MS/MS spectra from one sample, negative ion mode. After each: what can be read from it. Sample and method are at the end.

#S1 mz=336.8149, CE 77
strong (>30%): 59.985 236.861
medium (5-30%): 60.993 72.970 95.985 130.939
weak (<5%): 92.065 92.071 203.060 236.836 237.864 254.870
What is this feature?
Likely inorganic or metal-containing ion. Retention time: 18.1 min.

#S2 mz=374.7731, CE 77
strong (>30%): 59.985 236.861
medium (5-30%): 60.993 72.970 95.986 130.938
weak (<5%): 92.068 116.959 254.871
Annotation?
Likely inorganic or metal-containing ion. Retention time: 18.1 min.

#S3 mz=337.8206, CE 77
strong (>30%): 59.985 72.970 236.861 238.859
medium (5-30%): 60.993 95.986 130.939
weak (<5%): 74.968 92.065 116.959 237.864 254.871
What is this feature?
Likely inorganic or metal-containing ion. Retention time: 18.1 min.

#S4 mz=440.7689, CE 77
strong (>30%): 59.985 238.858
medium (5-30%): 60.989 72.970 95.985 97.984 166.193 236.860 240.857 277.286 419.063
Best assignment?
Likely inorganic or metal-containing ion. Retention time: 18.1 min.

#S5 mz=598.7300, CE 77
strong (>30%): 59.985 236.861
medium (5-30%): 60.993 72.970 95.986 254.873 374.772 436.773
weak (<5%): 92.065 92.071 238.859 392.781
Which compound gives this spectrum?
Likely inorganic or metal-containing ion. Retention time: 18.1 min.

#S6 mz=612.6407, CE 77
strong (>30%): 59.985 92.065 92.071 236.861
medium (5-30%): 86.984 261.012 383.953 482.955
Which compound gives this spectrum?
Likely inorganic or metal-containing ion. Retention time: 18.1 min.

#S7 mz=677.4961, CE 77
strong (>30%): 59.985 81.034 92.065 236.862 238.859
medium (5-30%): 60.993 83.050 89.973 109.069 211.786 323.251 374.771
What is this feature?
No formula scored well. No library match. Retention time: 18.1 min.

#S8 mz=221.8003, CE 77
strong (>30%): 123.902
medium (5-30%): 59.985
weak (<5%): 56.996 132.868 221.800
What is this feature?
Likely inorganic or metal-containing ion. Retention time: 18.1 min.

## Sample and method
MS platform: Thermo Q Exactive Orbitrap
Preparation in this study: Cells quenched with liquid nitrogen, extracted with ice-cold methanol by freeze/thaw cycles, dried and resuspended. ZIC-pHILIC HILIC on Dionex 3000 with Q Exactive Orbitrap, positive/negative polarity switching, full scan.
Run details: method: MS/MS negative mode; run type: pooled QC; chromatography: HILIC; SeQuant ZIC-pHILIC (150 x 4.2 mm, 5 um); material: Cultured cells
Data set: Chemoresistant Cancer Cell Lines are Characterized by Migratory, Amino Acid Metabolism, Protein Catabolism and IFN1 Signalling Perturbations
